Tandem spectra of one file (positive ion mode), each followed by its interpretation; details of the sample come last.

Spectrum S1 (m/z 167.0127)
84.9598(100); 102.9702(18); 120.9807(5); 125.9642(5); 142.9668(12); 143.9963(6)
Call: Likely inorganic or metal-containing ion. tR 395 s.

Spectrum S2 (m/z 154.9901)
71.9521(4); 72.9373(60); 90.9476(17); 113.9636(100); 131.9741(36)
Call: Likely inorganic or metal-containing ion. tR 398 s.

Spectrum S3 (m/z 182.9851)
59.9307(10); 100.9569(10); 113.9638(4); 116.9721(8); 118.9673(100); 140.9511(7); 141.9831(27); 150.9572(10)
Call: Likely inorganic or metal-containing ion. tR 401 s.

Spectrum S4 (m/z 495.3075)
67.0547(4) "C5H7+"; 81.0700(6) "C6H9+"; 95.0856(6) "C7H11+"; 97.1015(4) "C7H13+"; 98.9841(56) "H4O4P+"; 109.1012(6) "C8H13+"; 155.0104(100) "C3H8O5P+"; 173.0213(22) "C3H10O6P+"
229.0463(6) "C6H14O7P+"
Call: Likely formula C24H47O8P ([M+H]+, ion C24H48O8P+). tR 407 s.

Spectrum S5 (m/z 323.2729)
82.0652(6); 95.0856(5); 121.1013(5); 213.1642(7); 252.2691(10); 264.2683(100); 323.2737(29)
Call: The ion is C24H35+. This scan alone may not settle the call. Some main peaks are unassigned, so the spectrum may be mixed. tR 407 s.

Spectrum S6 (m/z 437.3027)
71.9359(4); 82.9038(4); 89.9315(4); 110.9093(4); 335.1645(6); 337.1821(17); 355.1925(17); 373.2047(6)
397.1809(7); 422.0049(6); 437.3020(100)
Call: The ion is C27H42NaO3+. Another ion of the same compound would help confirm this. tR 410 s.

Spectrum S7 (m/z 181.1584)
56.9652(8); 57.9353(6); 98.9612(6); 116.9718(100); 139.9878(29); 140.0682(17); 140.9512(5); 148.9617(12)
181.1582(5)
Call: The ion is C12H21O+. Some main peaks are unassigned, so the spectrum may be mixed. tR 413 s.

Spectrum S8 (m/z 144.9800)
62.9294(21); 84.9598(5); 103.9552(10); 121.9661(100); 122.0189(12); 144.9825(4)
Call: Likely inorganic or metal-containing ion. tR 415 s.

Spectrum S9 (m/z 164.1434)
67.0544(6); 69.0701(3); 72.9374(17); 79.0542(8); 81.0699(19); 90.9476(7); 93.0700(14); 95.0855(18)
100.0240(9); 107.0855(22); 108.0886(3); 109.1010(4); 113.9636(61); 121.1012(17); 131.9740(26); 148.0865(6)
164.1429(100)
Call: Likely inorganic or metal-containing ion. This scan alone may not settle the call. tR 416 s.

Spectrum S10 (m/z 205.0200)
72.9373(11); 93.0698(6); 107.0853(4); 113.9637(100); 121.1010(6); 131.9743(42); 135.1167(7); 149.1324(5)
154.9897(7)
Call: Likely inorganic or metal-containing ion. tR 416 s.

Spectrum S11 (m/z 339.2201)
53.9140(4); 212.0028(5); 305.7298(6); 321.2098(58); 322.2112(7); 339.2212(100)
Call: Mass differences fit H2O to 321.2098. Formula candidates: C19H32ClN2O+, score 0.10. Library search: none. tR 416 s.

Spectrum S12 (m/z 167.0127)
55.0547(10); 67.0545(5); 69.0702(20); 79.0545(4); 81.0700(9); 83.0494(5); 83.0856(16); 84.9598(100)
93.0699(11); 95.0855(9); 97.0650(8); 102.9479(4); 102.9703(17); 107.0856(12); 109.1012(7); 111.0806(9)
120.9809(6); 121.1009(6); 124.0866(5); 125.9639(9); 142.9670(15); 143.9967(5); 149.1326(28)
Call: Likely calcium adduct ion: CaC5H7N2O2+. tR 417 s.

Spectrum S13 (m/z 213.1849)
55.0546(19) "C4H7+ (C9H18O2 lost)"; 57.0705(26) "C4H9+ (C9H16O2 lost)"; 69.0701(47) "C5H9+ (C8H16O2 lost)"; 71.0861(10) "C5H11+ (C8H14O2 lost)"; 79.0548(7) "C6H7+ (C7H18O2 lost)"; 81.0702(26) "C6H9+ (C7H16O2 lost)"; 83.0858(33) "C6H11+ (C7H14O2 lost)"; 84.0376(6)
88.0761(8); 90.9034(11); 93.0701(8) "C7H9+ (C6H16O2 lost)"; 95.0857(31) "C7H11+ (C6H14O2 lost)"; 97.0650(8) "C6H9O+ (C7H16O lost)"; 97.1016(26) "C7H13+ (C6H12O2 lost)"; 107.0860(10) "C8H11+ (C5H14O2 lost)"; 109.1012(8) "C8H13+ (C5H12O2 lost)"
111.0809(7) "C7H11O+ (C6H14O lost)"; 111.1171(8) "C8H15+ (C5H10O2 lost)"; 121.1020(22); 131.9299(56); 135.1171(21) "C10H15+ (C3H10O2 lost)"; 139.1118(9) "C9H15O+ (C4H10O lost)"; 149.9405(100); 177.1635(39) "C13H21+ (2 H2O lost)"
195.1744(8) "C13H23O+ (H2O lost)"
Call: The ion is C13H25O2+. tR 418 s.

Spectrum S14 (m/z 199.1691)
55.0548(44) "C4H7+ (C8H16O2 lost)"; 57.0704(24) "C4H9+ (C8H14O2 lost)"; 69.0702(100) "C5H9+ (C7H14O2 lost)"; 71.0860(9) "C5H11+ (C7H12O2 lost)"; 74.0966(70); 75.9450(5); 81.0700(22) "C6H9+ (C6H14O2 lost)"; 83.0857(78) "C6H11+ (C6H12O2 lost)"
85.1010(6) "C6H13+ (C6H10O2 lost)"; 91.0544(10) "C7H7+ (C5H16O2 lost)"; 93.0700(12) "C7H9+ (C5H14O2 lost)"; 95.0855(11) "C7H11+ (C5H12O2 lost)"; 97.0649(10) "C6H9O+ (C6H14O lost)"; 97.1012(34) "C7H13+ (C5H10O2 lost)"; 100.0757(22); 107.0856(22) "C8H11+ (C4H12O2 lost)"
111.0804(6) "C7H11O+ (C5H12O lost)"; 116.9615(11); 117.9595(48); 121.1006(24) "C9H13+ (C3H10O2 lost)"; 125.0960(7) "C8H13O+ (C4H10O lost)"; 134.9723(10); 135.1170(7) "C10H15+ (C2H8O2 lost)"; 135.9704(20)
158.1549(7); 163.1481(36) "C12H19+ (2 H2O lost)"; 181.1579(9) "C12H21O+ (H2O lost)"; 193.1673(6)
Call: Tentatively 5-Dodecanolide, CCCCCCCC1CCCC(=O)O1 or a related isomer (C12H22O2, [M+H]+). tR 418 s.
Chance of each structure for C12H22O2 [M+H]+: 5-Dodecanolide, CCCCCCCC1CCCC(=O)O1: 0.28; gamma-Dodecalactone, CCCCCCCCC1CCC(=O)O1: 0.08; 5-heptyl-3-methyloxolan-2-one, CCCCCCCC1CC(C)C(=O)O1: 0.05; 7-Hexyloxepan-2-one, CCCCCCC1CCCCC(=O)O1: 0.05; something else: 0.54

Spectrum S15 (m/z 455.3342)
115.0365(41) "C3H8NaO3+"; 363.2868(2) "C21H40NaO3+ (C3H8O3 lost)"; 455.3341(100) "precursor"
Call: Ion formula probably C24H48NaO6+. tR 420 s.

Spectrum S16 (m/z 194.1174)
58.0656(20) "C3H8N+ (C8H8O2 lost)"; 70.9421(3); 70.9582(3); 71.9521(23); 107.0491(3) "C7H7O+ (C4H9NO lost)"; 111.9683(19); 111.9839(4); 112.9668(7)
112.9784(8); 129.9789(8); 130.9665(4); 130.9889(8); 135.0440(66) "C8H7O2+ (C3H9N lost)"; 136.0473(4); 148.9771(9); 194.1175(100) "precursor"
Call: Likely formula C11H16NO2 ([M]+, ion C11H16NO2+). tR 420 s.
Chance of each structure for C11H16NO2 [M]+: (4-carboxyphenyl)methyl-trimethylazanium, C[N+](C)(C)Cc1ccc(C(=O)O)cc1: 0.48; (3-carboxyphenyl)methyl-trimethylazanium, C[N+](C)(C)Cc1cccc(C(=O)O)c1: 0.03; something else: 0.49

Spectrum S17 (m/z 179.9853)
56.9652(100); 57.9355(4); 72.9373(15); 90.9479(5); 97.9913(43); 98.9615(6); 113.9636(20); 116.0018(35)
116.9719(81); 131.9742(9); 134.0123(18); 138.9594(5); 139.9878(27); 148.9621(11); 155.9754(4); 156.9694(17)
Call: Likely inorganic or metal-containing ion. tR 432 s.

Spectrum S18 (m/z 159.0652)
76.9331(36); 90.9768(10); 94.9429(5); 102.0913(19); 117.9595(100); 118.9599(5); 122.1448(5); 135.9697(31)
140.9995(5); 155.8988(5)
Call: Likely inorganic or metal-containing ion. tR 433 s.

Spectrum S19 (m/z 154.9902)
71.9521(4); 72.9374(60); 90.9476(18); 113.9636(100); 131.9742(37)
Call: Likely inorganic or metal-containing ion. tR 435 s.

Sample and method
Source: Rattus norvegicus
Acquired on: Q Exactive
Extract: 50% MeOH
Method: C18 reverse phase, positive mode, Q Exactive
Material: cecum
Setting: site NY
Study: CMI - SEED - Cecum Metabolomics
